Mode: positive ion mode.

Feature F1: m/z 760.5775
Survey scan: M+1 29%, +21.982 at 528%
(124.9999 6) C2H6O4P+
(184.0735 100) C5H15NO4P+
(185.0765 12)
(186.0777 2)
(760.5769 12) C42H83NO8P+ precursor
Assignment: C42H83NO8P+; most likely C42H82NO8P as [M+H]+. No structure assigned. This scan alone may not settle the call. (p = 0.84). RT = 1.8 min Energy setting: 15.

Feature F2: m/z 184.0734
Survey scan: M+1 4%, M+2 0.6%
(115.0535 7)
(124.9998 100) C2H6O4P+ loss of C3H9N
(128.0616 8)
(129.0697 9)
(141.0701 9)
(152.0621 7)
(153.0693 11)
(155.0863 9)
(166.0632 7) C5H13NO3P+ loss of H2O
(184.0730 9) C5H15NO4P+ precursor
Assignment: Best ion formula, uncertain: C5H15NO4P+. Possibly formed in the source. (p = 0.62). RT = 1.8 min Energy setting: 15.

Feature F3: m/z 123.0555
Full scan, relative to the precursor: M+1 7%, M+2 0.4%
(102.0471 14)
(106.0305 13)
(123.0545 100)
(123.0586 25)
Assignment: Ion formula C6H7N2O+; adduct and structure open. This scan alone may not settle the call. RT = 2.0 min Energy setting: 15.

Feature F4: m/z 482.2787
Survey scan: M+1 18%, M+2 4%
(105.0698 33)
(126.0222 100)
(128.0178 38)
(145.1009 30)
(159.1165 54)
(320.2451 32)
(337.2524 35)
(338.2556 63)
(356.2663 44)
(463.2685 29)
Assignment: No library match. Formula: undetermined. Small ions: 159.1165 C12H15+, 145.1009 C11H13+, 105.0698 C8H9+. RT = 2.0 min Energy setting: 15.

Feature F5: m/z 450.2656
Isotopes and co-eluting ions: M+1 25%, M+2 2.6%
(105.0702 49) C8H9+
(107.0856 45) C8H11+
(119.0858 55) C9H11+
(126.0220 100) C2H8NO3S+
(135.1174 54) C10H15+
(147.1172 91) C11H15+
(149.1324 43) C11H17+
(161.1328 84) C12H17+
(177.1272 46) C12H17O+
(450.2656 43) C25H40NO4S+ precursor
Assignment: [M+H-2H2O]+ of C25H43NO6S; probably CC(CC(=O)NCCS(=O)(=O)O)C1CCC2C3C(O)CC4CC(O)CCC4(C)C3CCC12C or a near isomer. (p = 0.77). RT = 2.0 min Energy setting: 15.

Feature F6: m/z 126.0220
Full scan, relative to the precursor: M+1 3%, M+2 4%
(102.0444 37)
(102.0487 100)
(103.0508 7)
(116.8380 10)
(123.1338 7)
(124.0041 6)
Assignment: Ion formula C2H8NO3S+; adduct and structure open. Possibly formed in the source. Some main peaks are unassigned, so the spectrum may be mixed. RT = 2.1 min Energy setting: 15.

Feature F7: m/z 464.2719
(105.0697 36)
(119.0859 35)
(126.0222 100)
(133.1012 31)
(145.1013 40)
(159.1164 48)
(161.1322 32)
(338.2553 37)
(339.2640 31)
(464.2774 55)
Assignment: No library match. Formula: undetermined. Small ions: 161.1322 C12H17+, 159.1164 C12H15+, 145.1013 C11H13+, 133.1012 C10H13+, 119.0859 C9H11+, 105.0697 C8H9+. RT = 2.2 min Energy setting: 15.

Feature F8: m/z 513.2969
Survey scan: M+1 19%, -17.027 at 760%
(126.0222 62) C2H8NO3S+
(335.2359 43)
(353.2466 26)
(370.2732 52) C24H36NO2+ loss of C2H9NO4S
(388.2834 28) C24H38NO3+ loss of C2H7NO3S
(460.2500 22) C26H38NO4S+ loss of 2 H2O + NH3
(478.2587 23)
(480.2757 31)
(495.2867 29) C26H43N2O5S+ loss of H2O
(513.2973 100) C26H45N2O6S+ precursor
Assignment: Best ion formula, uncertain: C26H45N2O6S+. (p = 0.54). RT = 2.3 min Energy setting: 15.
Ranked candidates for C26H44N2O6S [M+H]+: 0.12 CC(CCC(=O)NCCS(=O)(=O)O)C1CCC2C3C(=NO)CC4CC(O)CCC4(C)C3CCC12C (in silico); 0.88 not listed

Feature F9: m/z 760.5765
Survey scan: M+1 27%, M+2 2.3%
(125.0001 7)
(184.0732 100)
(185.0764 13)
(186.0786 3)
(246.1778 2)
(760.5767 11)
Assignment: Likely the lipid PC 34:2 (C42H80NO8P, [M+H]+). What was isolated is the M+2 isotope of that ion. (p = 0.87). RT = 2.3 min Energy setting: 15.

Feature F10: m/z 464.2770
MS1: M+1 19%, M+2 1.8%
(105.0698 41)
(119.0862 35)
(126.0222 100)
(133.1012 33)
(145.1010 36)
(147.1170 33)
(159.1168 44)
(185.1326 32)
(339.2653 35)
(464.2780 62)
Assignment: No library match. Candidate ion formulas, none certain: C22H43NO7P+ (100% of fragment height). Small ions: 159.1168 C12H15+, 147.1170 C11H15+, 145.1010 C11H13+, 133.1012 C10H13+, 119.0862 C9H11+, 105.0698 C8H9+. RT = 2.4 min Energy setting: 15.

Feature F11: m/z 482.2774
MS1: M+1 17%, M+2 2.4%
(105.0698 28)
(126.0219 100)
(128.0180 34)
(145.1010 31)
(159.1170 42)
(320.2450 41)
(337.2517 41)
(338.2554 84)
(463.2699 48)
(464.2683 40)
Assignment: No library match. Formula: undetermined. Precursor loses H2O to 464.2683. Small ions: 159.1170 C12H15+, 145.1010 C11H13+, 105.0698 C8H9+. RT = 2.5 min Energy setting: 15.

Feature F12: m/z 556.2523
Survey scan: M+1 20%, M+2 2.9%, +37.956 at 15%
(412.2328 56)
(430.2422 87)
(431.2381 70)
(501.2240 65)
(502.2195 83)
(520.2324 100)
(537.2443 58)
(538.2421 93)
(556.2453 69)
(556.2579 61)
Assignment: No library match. Formula: undetermined. Precursor loses H2O to 538.2421, 2 H2O to 520.2324. RT = 2.7 min Energy setting: 15.

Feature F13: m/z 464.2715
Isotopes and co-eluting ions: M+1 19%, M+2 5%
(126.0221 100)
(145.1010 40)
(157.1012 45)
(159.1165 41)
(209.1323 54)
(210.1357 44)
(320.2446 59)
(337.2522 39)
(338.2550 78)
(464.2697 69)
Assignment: Best ion formula, uncertain: C26H40NO4S+. What was isolated is the M+2 isotope of that ion. (p = 0.62). RT = 2.7 min Energy setting: 15.

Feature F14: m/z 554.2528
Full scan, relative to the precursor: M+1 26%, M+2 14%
(411.2285 65) C24H36KO3+ loss of C2H9NO4S
(429.2382 93) C24H38KO4+ loss of C2H7NO3S
(430.2420 25)
(500.2209 82)
(501.2244 25)
(518.2312 97) C26H41KNO5S+ loss of 2 H2O
(519.2344 26)
(536.2419 79) C26H43KNO6S+ loss of H2O
(537.2451 22)
(554.2523 100) C26H45KNO7S+ precursor
Assignment: C26H45KNO7S+; most likely C26H45NO7S as [M+K]+. No structure assigned. Another ion of the same compound would help confirm this. (p = 0.78). RT = 2.8 min Energy setting: 15.

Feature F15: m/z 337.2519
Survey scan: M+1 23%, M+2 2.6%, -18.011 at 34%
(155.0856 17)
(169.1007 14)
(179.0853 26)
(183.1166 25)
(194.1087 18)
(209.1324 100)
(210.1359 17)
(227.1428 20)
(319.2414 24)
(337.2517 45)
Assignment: Likely calcium adduct ion: CaC18H37N2O+. (p = 0.60). RT = 2.9 min Energy setting: 15.

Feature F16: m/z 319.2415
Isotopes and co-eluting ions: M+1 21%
(165.0701 11) C13H9+ loss of C11H22
(179.0854 40) C14H11+ loss of C10H20
(180.0902 9)
(181.1011 11) C14H13+ loss of C10H18
(193.1012 11) C15H13+ loss of C9H18
(194.1089 21) C15H14+•
(195.1159 10) C15H15+ loss of C9H16
(209.1326 71) C16H17+ loss of C8H14
(210.1364 12)
(319.2415 100) C24H31+ precursor
Assignment: Best ion formula, uncertain: C24H31+. Possibly formed in the source. (p = 0.81). RT = 2.9 min Energy setting: 15.

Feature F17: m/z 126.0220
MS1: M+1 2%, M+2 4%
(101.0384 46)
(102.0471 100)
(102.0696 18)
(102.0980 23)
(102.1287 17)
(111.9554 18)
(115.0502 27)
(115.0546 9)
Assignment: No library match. Formula: undetermined. RT = 3.2 min Energy setting: 15.

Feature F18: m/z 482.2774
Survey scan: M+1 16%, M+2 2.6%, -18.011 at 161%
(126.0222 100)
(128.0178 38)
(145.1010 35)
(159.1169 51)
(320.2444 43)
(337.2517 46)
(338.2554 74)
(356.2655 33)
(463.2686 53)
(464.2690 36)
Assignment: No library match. Formula: undetermined. Precursor loses H2O to 464.2690. Small ions: 159.1169 C12H15+, 145.1010 C11H13+. RT = 3.4 min Energy setting: 15.

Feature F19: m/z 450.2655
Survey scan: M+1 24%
(105.0707 52) C8H9+
(119.0860 48) C9H11+
(126.0224 100) C2H8NO3S+
(133.1010 39) C10H13+
(135.1171 50) C10H15+
(147.1167 90) C11H15+
(149.1332 45) C11H17+
(161.1321 89) C12H17+
(201.1653 47)
(450.2655 46) C25H40NO4S+ precursor
Assignment: [M+H-2H2O]+ of C25H43NO6S; probably CC(CC(=O)NCCS(=O)(=O)O)C1CCC2C3C(O)CC4CC(O)CCC4(C)C3CCC12C or a near isomer. Likely class: Steroids and steroid derivatives. (p = 0.76). RT = 3.5 min Energy setting: 15.

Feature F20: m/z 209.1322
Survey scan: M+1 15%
(152.0620 13) C12H8+•
(165.0700 31) C13H9+ loss of C3H8
(166.0746 11)
(178.0777 63)
(179.0852 100) C14H11+ loss of C2H6
(180.0897 19)
(181.1011 14) C14H13+ loss of C2H4
(193.1010 17) C15H13+ loss of CH4
(194.1084 23) C15H14+•
(209.1328 19) C16H17+ precursor
Assignment: Best ion formula, uncertain: C16H17+. Another ion of the same compound would help confirm this. (p = 0.71). RT = 4.2 min Energy setting: 15.

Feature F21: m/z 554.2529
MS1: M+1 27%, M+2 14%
(411.2278 58) C24H36KO3+ loss of C2H9NO4S
(429.2387 99) C24H38KO4+ loss of C2H7NO3S
(430.2424 22)
(500.2207 82)
(501.2241 24)
(518.2313 100) C26H41KNO5S+ loss of 2 H2O
(519.2343 26)
(536.2416 78) C26H43KNO6S+ loss of H2O
(537.2444 23)
(554.2520 97) C26H45KNO7S+ precursor
Assignment: [M+K]+ of C26H45NO7S; probably Taurocholic acid, CC(CCC(=O)NCCS(=O)(=O)O)C1CCC2C3C(O)CC4CC(O)CCC4(C)C3CC(O)C12C or a near isomer. Another ion of the same compound would help confirm this. (p = 0.71). RT = 4.2 min Energy setting: 15.

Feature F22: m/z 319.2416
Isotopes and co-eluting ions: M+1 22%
(165.0697 14) C13H9+ loss of C11H22
(179.0854 48) C14H11+ loss of C10H20
(180.0907 11)
(181.1011 13) C14H13+ loss of C10H18
(193.1005 14) C15H13+ loss of C9H18
(194.1087 26) C15H14+•
(195.1155 14)
(209.1324 85) C16H17+ loss of C8H14
(210.1353 16)
(319.2412 100) C24H31+ precursor
Assignment: Best ion formula, uncertain: C24H31+. Another ion of the same compound would help confirm this. (p = 0.72). RT = 4.3 min Energy setting: 15.

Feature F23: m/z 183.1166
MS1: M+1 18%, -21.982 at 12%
(115.0544 28) C9H7+ loss of C5H8
(128.0625 35) C10H8+•
(141.0695 59) C11H9+ loss of C3H6
(142.0765 47)
(152.0613 54)
(153.0698 100) C12H9+ loss of C2H6
(155.0857 47) C12H11+ loss of C2H4
(165.0702 52)
(167.0859 44) C13H11+ loss of CH4
(168.0915 36)
Assignment: Best ion formula, uncertain: C14H15+. Possibly formed in the source. (p = 0.83). RT = 4.4 min Energy setting: 15.

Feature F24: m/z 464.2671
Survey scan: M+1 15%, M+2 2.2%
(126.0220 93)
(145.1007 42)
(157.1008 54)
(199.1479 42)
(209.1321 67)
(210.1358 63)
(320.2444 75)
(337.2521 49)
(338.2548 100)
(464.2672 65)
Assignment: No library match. Formula: undetermined. Small ions: 157.1008 C12H13+, 145.1007 C11H13+. RT = 4.4 min Energy setting: 15.

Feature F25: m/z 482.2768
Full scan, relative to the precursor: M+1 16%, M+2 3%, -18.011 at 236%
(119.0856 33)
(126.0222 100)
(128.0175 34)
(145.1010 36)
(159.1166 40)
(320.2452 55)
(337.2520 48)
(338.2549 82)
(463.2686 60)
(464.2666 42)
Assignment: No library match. Formula: undetermined. Precursor loses H2O to 464.2666. Small ions: 159.1166 C12H15+, 145.1010 C11H13+, 119.0856 C9H11+. RT = 4.5 min Energy setting: 15.

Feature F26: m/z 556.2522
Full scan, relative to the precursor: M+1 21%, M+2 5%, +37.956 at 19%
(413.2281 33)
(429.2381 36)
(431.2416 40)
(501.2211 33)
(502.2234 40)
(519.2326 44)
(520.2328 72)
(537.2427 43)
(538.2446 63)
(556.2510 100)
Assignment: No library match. Formula: undetermined. Precursor loses H2O to 538.2446, 2 H2O to 520.2328, 3 H2O to 502.2234. RT = 4.9 min Energy setting: 15.

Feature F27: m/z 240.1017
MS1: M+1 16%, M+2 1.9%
(115.0543 6) C9H7+ loss of C6H7NO2
(128.0619 8) C10H8+•
(129.0700 7) C10H9+ loss of C5H5NO2
(141.0696 7) C11H9+ loss of C4H5NO2
(157.0650 9) C11H9O+ loss of C4H5NO
(167.0725 7) C12H9N+•
(196.1117 10) C14H14N+ loss of CO2
(212.0700 6) C13H10NO2+ loss of C2H4
(212.1057 11)
(240.1017 100) C15H14NO2+ precursor
Assignment: Best ion formula, uncertain: C15H14NO2+. (p = 0.54). RT = 5.0 min Energy setting: 15.

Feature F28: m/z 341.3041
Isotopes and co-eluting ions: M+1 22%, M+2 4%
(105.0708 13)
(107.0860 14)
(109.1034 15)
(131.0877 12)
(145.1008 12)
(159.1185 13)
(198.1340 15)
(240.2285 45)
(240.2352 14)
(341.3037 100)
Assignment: Best ion formula, uncertain: C21H41O3+. Possibly formed in the source. RT = 5.5 min Energy setting: 15.

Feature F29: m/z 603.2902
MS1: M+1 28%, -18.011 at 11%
(105.0700 20) C8H9+
(119.0865 19) C9H11+
(133.1008 20) C10H13+
(155.0105 58) C3H8O5P+
(185.1330 23) C14H17+
(189.1640 19) C14H21+
(203.1800 19) C15H23+
(269.2261 86) C20H29+
(287.2364 100) C20H31O+
(361.2727 34) C23H37O3+
Assignment: Best ion formula, uncertain: C29H48O11P+. (p = 0.73). RT = 5.5 min Energy setting: 15.

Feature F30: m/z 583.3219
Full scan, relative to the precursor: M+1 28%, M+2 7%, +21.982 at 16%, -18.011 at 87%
(109.1021 4)
(155.0106 78) C3H8O5P+
(156.0163 3)
(317.0656 3)
(341.3037 100) C21H41O3+
(342.3082 20)
(343.3127 4)
(421.2701 3)
(429.3176 3)
(565.3146 2)
Assignment: A weak lead: LPI 18:0, C27H53O12P, [M+H-H2O]+. (p = 0.65). RT = 5.5 min Energy setting: 15.

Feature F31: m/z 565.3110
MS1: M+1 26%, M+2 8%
(100.9896 2)
(155.0114 33) C3H8O5P+
(159.0253 3)
(184.0728 4)
(225.0179 3)
(341.3051 100) C21H41O3+
(342.3081 26)
(411.3073 3)
(440.3343 2)
(565.3082 9) C27H50O10P+ precursor
Assignment: A weak lead: LPI 18:0, C27H53O12P, [M+H-2H2O]+. (p = 0.57). RT = 5.5 min Energy setting: 15.

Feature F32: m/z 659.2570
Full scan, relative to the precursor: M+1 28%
(268.1660 2) C15H24O4+•
(298.9904 2)
(302.9637 5)
(479.1852 10) C26H32KO6+ loss of C3H17O6P
(479.1984 3) C23H37KO6P+ loss of C6H12O6
(480.1887 4)
(481.2098 10)
(482.2066 2)
(483.3029 2)
(659.2557 100) C29H49KO12P+ precursor
Assignment: Likely the lipid LPI 20:4 (C29H49O12P, [M+K]+). Another ion of the same compound would help confirm this. (p = 0.78). RT = 5.6 min Energy setting: 15.

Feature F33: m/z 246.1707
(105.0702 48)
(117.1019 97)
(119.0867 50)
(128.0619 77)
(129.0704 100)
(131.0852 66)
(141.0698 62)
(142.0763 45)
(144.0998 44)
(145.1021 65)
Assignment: Best ion formula, uncertain: C12H24NO4+. This scan alone may not settle the call. RT = 5.7 min Energy setting: 15.

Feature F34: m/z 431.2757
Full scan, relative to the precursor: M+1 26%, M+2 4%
(105.0705 4) C8H9+
(119.0843 2)
(145.1008 3) C11H13+
(147.1166 4) C11H15+
(157.1028 2)
(159.1172 3) C12H15+
(171.1157 2)
(199.1504 2)
(337.2527 3) C24H33O+ loss of H7NaO4
(431.2748 100) C24H40NaO5+ precursor
Assignment: Best ion formula, uncertain: C24H40NaO5+. (p = 0.88). RT = 5.7 min Energy setting: 15.

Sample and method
Instrument: Waters SYNAPT G2-S
